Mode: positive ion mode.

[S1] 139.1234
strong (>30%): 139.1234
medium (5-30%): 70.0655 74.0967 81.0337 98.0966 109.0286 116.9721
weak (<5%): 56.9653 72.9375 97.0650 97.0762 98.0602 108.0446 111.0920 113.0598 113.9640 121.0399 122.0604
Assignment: Best ion formula, uncertain: C8H15N2+. The call may need more than this one scan. RT 307 s.

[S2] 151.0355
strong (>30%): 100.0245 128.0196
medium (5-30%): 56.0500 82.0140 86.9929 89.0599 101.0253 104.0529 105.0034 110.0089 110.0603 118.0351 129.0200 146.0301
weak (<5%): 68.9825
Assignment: Reads as magnesium adduct ion (MgC5H7N2O2+). Estimated probability 0.79. RT 290 s.

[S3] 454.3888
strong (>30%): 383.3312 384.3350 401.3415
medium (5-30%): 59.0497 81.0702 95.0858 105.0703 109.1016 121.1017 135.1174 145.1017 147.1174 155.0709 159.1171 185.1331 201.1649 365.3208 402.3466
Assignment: Likely 5beta-cholestane-3alpha,7alpha,12alpha,26-tetrol, CC(CO)CCCC(C)C1CCC2C3C(O)CC4CC(O)CCC4(C)C3CC(O)C12C or a close isomer (C27H48O4, [M+NH4]+). Likely class: Steroids and steroid derivatives. Estimated probability 0.89. RT 310 s.
Fragment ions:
401.3415 C27H45O2+ (2 H2O + NH3 lost)
383.3312 C27H43O+ (H9NO3 lost)
365.3208 C27H41+ (H11NO4 lost)
201.1649 C15H21+
185.1331 C14H17+
159.1171 C12H15+
155.0709 C8H11O3+
147.1174 C11H15+
145.1017 C11H13+
135.1174 C10H15+
121.1017 C9H13+
109.1016 C8H13+
105.0703 C8H9+
95.0858 C7H11+
81.0702 C6H9+
59.0497 C3H7O+
Structure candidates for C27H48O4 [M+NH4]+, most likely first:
5beta-cholestane-3alpha,7alpha,12alpha,26-tetrol, CC(CO)CCCC(C)C1CCC2C3C(O)CC4CC(O)CCC4(C)C3CC(O)C12C: 0.40
5beta-Cholestane-3alpha,7alpha,12alpha,23-tetrol, CC(C)CC(O)CC(C)C1CCC2C3C(O)CC4CC(O)CCC4(C)C3CC(O)C12C: 0.05
Cholestane-3,7,12,25-tetrol, CC(CCCC(C)(C)O)C1CCC2C3C(O)CC4CC(O)CCC4(C)C3CC(O)C12C: 0.04
5alpha-Cholestane-3alpha,7alpha,16alpha,26-tetrol, CC(CO)CCCC(C)C1C(O)CC2C3C(O)CC4CC(O)CCC4(C)C3CCC21C: 0.04
5beta-cholestane-3alpha,7alpha,12alpha,24-tetrol, CC(C)C(O)CCC(C)C1CCC2C3C(O)CC4CC(O)CCC4(C)C3CC(O)C12C: 0.03
something else: 0.44

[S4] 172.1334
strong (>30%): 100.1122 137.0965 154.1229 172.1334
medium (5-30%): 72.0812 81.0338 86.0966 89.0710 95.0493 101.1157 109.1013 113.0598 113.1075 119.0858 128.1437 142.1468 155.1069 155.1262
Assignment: Likely gabapentin, NCC1(CC(=O)O)CCCCC1 or a close isomer (C9H17NO2, [M+H]+). Estimated probability 0.88. RT 288 s.
Fragment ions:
172.1334 C9H18NO2+ (precursor)
155.1069 C9H15O2+ (NH3 lost)
154.1229 C9H16NO+ (H2O lost)
137.0965 C9H13O+ (H2O + NH3 lost)
128.1437 C8H18N+ (CO2 lost)
119.0858 C9H11+ (2 H2O + NH3 lost)
113.0598 C6H9O2+ (C3H9N lost)
109.1013 C8H13+ (CH5NO2 lost)
100.1122 C6H14N+ (C3H4O2 lost)
95.0493 C6H7O+ (C3H11NO lost)
86.0966 C5H12N+ (C4H6O2 lost)
81.0338 C5H5O+ (C4H13NO lost)
72.0812 C4H10N+
Structure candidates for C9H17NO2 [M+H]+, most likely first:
gabapentin, NCC1(CC(=O)O)CCCCC1: 0.45
something else: 0.55

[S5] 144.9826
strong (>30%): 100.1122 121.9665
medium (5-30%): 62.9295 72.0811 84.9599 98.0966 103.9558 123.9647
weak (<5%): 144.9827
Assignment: Likely inorganic or metal-containing ion. A better scan would help confirm this. Estimated probability 0.78. RT 327 s.

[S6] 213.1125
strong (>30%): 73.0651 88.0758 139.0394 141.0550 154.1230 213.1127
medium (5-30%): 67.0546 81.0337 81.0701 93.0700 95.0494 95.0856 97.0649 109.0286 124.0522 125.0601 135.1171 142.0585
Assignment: C11H17O4+; most likely C11H16O4 as [M+H]+. No structure assigned. Estimated probability 0.71. RT 307 s.
Fragment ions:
213.1127 C11H17O4+ (precursor)
141.0550 C7H9O3+ (C4H8O lost)
139.0394 C7H7O3+ (C4H10O lost)
135.1171 C10H15+ (CH2O4 lost)
125.0601 C7H9O2+ (C4H8O2 lost)
124.0522 C7H8O2+•
109.0286 C6H5O2+
97.0649 C6H9O+
95.0856 C7H11+
95.0494 C6H7O+
93.0700 C7H9+
81.0701 C6H9+
81.0337 C5H5O+
73.0651 C4H9O+
67.0546 C5H7+

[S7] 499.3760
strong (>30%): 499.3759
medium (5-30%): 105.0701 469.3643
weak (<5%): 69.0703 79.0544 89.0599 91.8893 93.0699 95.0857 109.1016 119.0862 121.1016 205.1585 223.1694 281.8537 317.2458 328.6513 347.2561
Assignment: Best ion formula, uncertain: C30H52NaO4+. Estimated probability 0.74. RT 331 s.
Fragment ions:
499.3759 C30H52NaO4+ (precursor)
347.2561 C20H36NaO3+
317.2458 C19H34NaO2+
223.1694 C14H23O2+
205.1585 C14H21O+
121.1016 C9H13+
119.0862 C9H11+
109.1016 C8H13+
105.0701 C8H9+
95.0857 C7H11+
93.0699 C7H9+
79.0544 C6H7+
69.0703 C5H9+

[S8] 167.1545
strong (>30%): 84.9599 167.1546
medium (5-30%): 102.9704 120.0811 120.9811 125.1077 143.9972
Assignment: Best ion formula, uncertain: C10H19N2+. The call may need more than this one scan. Some main peaks are unassigned, so the spectrum may be mixed. RT 325 s.

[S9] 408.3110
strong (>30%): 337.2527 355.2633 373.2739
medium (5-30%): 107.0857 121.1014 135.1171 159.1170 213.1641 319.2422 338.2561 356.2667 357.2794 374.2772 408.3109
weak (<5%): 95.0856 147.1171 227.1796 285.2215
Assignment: Tentatively 7alpha-hydroxy-3-oxo-5beta-cholan-24-oate, CC(CCC(=O)O)C1CCC2C3C(O)CC4CC(=O)CCC4(C)C3CCC12C or a related isomer (C24H38O4, [M+NH4]+). Estimated probability 0.69. RT 297 s.
Fragment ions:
408.3109 C24H42NO4+ (precursor)
373.2739 C24H37O3+ (H2O + NH3 lost)
355.2633 C24H35O2+ (2 H2O + NH3 lost)
337.2527 C24H33O+ (H9NO3 lost)
319.2422 C24H31+ (H11NO4 lost)
213.1641 C16H21+
159.1170 C12H15+
147.1171 C11H15+
135.1171 C10H15+
121.1014 C9H13+
107.0857 C8H11+
95.0856 C7H11+
Structure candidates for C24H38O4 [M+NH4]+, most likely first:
7alpha-hydroxy-3-oxo-5beta-cholan-24-oate, CC(CCC(=O)O)C1CCC2C3C(O)CC4CC(=O)CCC4(C)C3CCC12C: 0.42
12alpha-hydroxy-3-oxo-5beta-cholan-24-oate, CC(CCC(=O)O)C1CCC2C3CCC4CC(=O)CCC4(C)C3CC(O)C12C: 0.24
3beta-Hydroxy-11-oxo-5beta-cholan-24-oic Acid, CC(CCC(=O)O)C1CCC2C3CCC4CC(O)CCC4(C)C3C(=O)CC12C: 0.06
CC(CCC(=O)O)C1CCC2C3CC(=O)C4CC(O)CCC4(C)C3CCC12C: 0.05
something else: 0.23

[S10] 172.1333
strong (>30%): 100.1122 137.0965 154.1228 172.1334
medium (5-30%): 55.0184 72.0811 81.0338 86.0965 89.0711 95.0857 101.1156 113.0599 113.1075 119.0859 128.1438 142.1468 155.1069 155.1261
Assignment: Likely gabapentin, NCC1(CC(=O)O)CCCCC1 or a close isomer (C9H17NO2, [M+H]+). Estimated probability 0.88. RT 310 s.
Fragment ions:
172.1334 C9H18NO2+ (precursor)
155.1069 C9H15O2+ (NH3 lost)
154.1228 C9H16NO+ (H2O lost)
137.0965 C9H13O+ (H2O + NH3 lost)
128.1438 C8H18N+ (CO2 lost)
119.0859 C9H11+ (2 H2O + NH3 lost)
113.0599 C6H9O2+ (C3H9N lost)
100.1122 C6H14N+ (C3H4O2 lost)
95.0857 C7H11+ (C2H7NO2 lost)
86.0965 C5H12N+ (C4H6O2 lost)
81.0338 C5H5O+ (C4H13NO lost)
72.0811 C4H10N+
55.0184 C3H3O+
Structure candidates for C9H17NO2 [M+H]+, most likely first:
gabapentin, NCC1(CC(=O)O)CCCCC1: 0.45
something else: 0.55

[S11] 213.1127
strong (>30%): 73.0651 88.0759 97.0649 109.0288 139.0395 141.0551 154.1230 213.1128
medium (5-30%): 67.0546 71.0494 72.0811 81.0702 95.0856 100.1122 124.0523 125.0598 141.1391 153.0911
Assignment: Best ion formula, uncertain: C11H17O4+. Estimated probability 0.63. RT 331 s.
Fragment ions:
213.1128 C11H17O4+ (precursor)
153.0911 C9H13O2+ (C2H4O2 lost)
141.0551 C7H9O3+ (C4H8O lost)
139.0395 C7H7O3+ (C4H10O lost)
125.0598 C7H9O2+ (C4H8O2 lost)
124.0523 C7H8O2+•
109.0288 C6H5O2+
97.0649 C6H9O+
95.0856 C7H11+
81.0702 C6H9+
73.0651 C4H9O+
71.0494 C4H7O+
67.0546 C5H7+

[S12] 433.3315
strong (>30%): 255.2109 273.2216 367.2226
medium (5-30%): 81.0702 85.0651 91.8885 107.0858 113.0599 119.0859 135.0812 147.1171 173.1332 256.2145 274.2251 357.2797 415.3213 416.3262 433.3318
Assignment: Ion formula C27H45O4+; adduct and structure open. Estimated probability 1.00. RT 327 s.
Fragment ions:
433.3318 C27H45O4+ (precursor)
415.3213 C27H43O3+ (H2O lost)
357.2797 C24H37O2+ (C3H8O2 lost)
273.2216 C19H29O+
255.2109 C19H27+
173.1332 C13H17+
147.1171 C11H15+
135.0812 C9H11O+
119.0859 C9H11+
113.0599 C6H9O2+
107.0858 C8H11+
85.0651 C5H9O+
81.0702 C6H9+

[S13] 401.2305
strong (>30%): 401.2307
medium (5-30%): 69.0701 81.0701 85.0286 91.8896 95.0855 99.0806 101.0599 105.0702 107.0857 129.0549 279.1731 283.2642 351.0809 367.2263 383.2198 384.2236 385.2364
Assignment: Best ion formula, uncertain: C22H34NaO5+. Estimated probability 0.69. RT 317 s.
Fragment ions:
401.2307 C22H34NaO5+ (precursor)
383.2198 C22H32NaO4+ (H2O lost)
279.1731 C18H24NaO+
129.0549 C6H9O3+
107.0857 C8H11+
105.0702 C8H9+
101.0599 C5H9O2+
99.0806 C6H11O+
95.0855 C7H11+
85.0286 C4H5O2+
81.0701 C6H9+
69.0701 C5H9+

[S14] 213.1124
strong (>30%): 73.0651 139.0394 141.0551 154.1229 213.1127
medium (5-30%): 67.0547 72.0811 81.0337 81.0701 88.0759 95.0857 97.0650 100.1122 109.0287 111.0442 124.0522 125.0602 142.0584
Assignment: C11H17O4+; most likely C11H16O4 as [M+H]+. No structure assigned. Estimated probability 0.81. RT 295 s.
Fragment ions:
213.1127 C11H17O4+ (precursor)
141.0551 C7H9O3+ (C4H8O lost)
139.0394 C7H7O3+ (C4H10O lost)
125.0602 C7H9O2+ (C4H8O2 lost)
124.0522 C7H8O2+•
111.0442 C6H7O2+
109.0287 C6H5O2+
97.0650 C6H9O+
95.0857 C7H11+
81.0701 C6H9+
81.0337 C5H5O+
73.0651 C4H9O+
67.0547 C5H7+

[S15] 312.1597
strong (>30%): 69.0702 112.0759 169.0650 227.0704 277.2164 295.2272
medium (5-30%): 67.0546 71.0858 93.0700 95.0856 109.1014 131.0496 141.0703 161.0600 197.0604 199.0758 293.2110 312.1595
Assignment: [M+H]+ of C19H21NO3; best candidate, uncertain: Piperettine, O=C(C=CC=CC=Cc1ccc2c(c1)OCO2)N1CCCCC1. Estimated probability 0.53. RT 310 s.
Fragment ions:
312.1595 C19H22NO3+ (precursor)
227.0704 C14H11O3+ (C5H11N lost)
199.0758 C13H11O2+
197.0604 C13H9O2+
169.0650 C12H9O+
161.0600 C10H9O2+
141.0703 C11H9+
131.0496 C9H7O+
112.0759 C6H10NO+
109.1014 C8H13+
95.0856 C7H11+
93.0700 C7H9+
71.0858 C5H11+
69.0702 C5H9+
67.0546 C5H7+
Structure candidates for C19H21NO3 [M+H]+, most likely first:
Piperettine, O=C(C=CC=CC=Cc1ccc2c(c1)OCO2)N1CCCCC1: 0.53
something else: 0.47

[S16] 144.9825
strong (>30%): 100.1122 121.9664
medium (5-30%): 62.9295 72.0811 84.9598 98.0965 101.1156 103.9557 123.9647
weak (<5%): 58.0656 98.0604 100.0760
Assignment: Likely inorganic or metal-containing ion. A better scan would help confirm this. Estimated probability 0.78. RT 304 s.

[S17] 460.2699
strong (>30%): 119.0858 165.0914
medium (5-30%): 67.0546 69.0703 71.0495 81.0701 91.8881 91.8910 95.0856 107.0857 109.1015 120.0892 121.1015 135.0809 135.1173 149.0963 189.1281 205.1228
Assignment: Best ion formula, uncertain: C26H38NO6+. A better scan would help confirm this. Estimated probability 0.70. RT 302 s.
Fragment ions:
205.1228 C13H17O2+
189.1281 C13H17O+
165.0914 C10H13O2+
149.0963 C10H13O+
135.1173 C10H15+
135.0809 C9H11O+
121.1015 C9H13+
119.0858 C9H11+
109.1015 C8H13+
107.0857 C8H11+
95.0856 C7H11+
81.0701 C6H9+
71.0495 C4H7O+
69.0703 C5H9+
67.0546 C5H7+

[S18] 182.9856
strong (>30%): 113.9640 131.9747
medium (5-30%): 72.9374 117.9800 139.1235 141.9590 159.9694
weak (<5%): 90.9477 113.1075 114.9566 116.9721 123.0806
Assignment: Likely inorganic or metal-containing ion. Estimated probability 0.80. RT 320 s.

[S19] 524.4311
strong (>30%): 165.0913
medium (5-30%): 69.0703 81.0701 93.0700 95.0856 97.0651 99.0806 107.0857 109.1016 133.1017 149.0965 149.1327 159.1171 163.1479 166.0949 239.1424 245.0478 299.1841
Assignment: C31H58NO5+; most likely C31H54O5 as [M+NH4]+. No structure assigned. Estimated probability 0.73. RT 311 s.
Fragment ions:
165.0913 C10H13O2+
163.1479 C12H19+
159.1171 C12H15+
149.1327 C11H17+
149.0965 C10H13O+
133.1017 C10H13+
109.1016 C8H13+
107.0857 C8H11+
99.0806 C6H11O+
97.0651 C6H9O+
95.0856 C7H11+
93.0700 C7H9+
81.0701 C6H9+
69.0703 C5H9+

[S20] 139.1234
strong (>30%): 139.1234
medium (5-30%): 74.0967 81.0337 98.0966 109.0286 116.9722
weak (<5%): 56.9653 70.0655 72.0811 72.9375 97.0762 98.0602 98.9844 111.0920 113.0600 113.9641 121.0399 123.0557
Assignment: Best ion formula, uncertain: C8H15N2+. The call may need more than this one scan. RT 318 s.

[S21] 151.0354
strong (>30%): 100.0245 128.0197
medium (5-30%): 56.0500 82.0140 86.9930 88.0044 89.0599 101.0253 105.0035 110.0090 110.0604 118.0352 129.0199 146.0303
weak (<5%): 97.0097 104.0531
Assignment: Reads as magnesium adduct ion (MgC5H7N2O2+). Estimated probability 0.79. RT 327 s.

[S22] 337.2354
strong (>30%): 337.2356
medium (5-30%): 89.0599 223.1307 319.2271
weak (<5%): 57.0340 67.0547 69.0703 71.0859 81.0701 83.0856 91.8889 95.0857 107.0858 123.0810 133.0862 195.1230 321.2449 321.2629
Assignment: Best ion formula, uncertain: C18H34NaO4+. A better scan would help confirm this. Estimated probability 0.79. RT 305 s.
Fragment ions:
337.2356 C18H34NaO4+ (precursor)
223.1307 C11H20NaO3+
123.0810 C8H11O+
107.0858 C8H11+
95.0857 C7H11+
83.0856 C6H11+
81.0701 C6H9+
71.0859 C5H11+
69.0703 C5H9+
67.0547 C5H7+
57.0340 C3H5O+

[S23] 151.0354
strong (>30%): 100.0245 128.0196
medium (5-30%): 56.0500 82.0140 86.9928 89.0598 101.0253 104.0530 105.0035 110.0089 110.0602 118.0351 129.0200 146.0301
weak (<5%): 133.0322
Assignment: Reads as magnesium adduct ion (MgC5H7N2O2+). Estimated probability 0.79. RT 305 s.

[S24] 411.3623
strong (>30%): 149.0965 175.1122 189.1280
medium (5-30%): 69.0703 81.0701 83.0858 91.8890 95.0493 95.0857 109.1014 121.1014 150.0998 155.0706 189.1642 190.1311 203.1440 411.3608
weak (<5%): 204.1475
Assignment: Tentatively CC(C)=CCCC(C)CCCC(C)=CCCC1(C)CCc2cc(C)c(C)c(C)c2O1 or a related isomer (C29H46O, [M+H]+). Estimated probability 0.51. RT 325 s.
Fragment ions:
411.3608 C29H47O+ (precursor)
203.1440 C14H19O+
189.1642 C14H21+
189.1280 C13H17O+
175.1122 C12H15O+
149.0965 C10H13O+
121.1014 C9H13+
109.1014 C8H13+
95.0857 C7H11+
95.0493 C6H7O+
83.0858 C6H11+
81.0701 C6H9+
69.0703 C5H9+
Structure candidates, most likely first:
CC(C)=CCCC(C)CCCC(C)=CCCC1(C)CCc2cc(C)c(C)c(C)c2O1 as [M+H]+: 0.09
CC(C)=CCCC(C)CCCC(C)CCCC1(C)CCc2c(C)c(O)c(C)c(C)c2O1 as [M+H-H2O]+: 0.06
CC(C)=CCCC(C)CCCC(C)=CCCC1(C)CCc2c(C)cc(C)c(C)c2O1 as [M+H]+ (in silico): 0.03
something else: 0.82

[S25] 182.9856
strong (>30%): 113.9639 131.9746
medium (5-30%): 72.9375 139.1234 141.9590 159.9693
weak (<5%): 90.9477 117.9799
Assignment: Likely inorganic or metal-containing ion. Estimated probability 0.80. RT 309 s.

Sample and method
Species: Homo sapiens
Mass spectrometer: Q Exactive
Preparation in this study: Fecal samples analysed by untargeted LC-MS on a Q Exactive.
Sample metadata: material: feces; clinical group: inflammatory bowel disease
Dataset: IBD Stool Samples Metabolomics
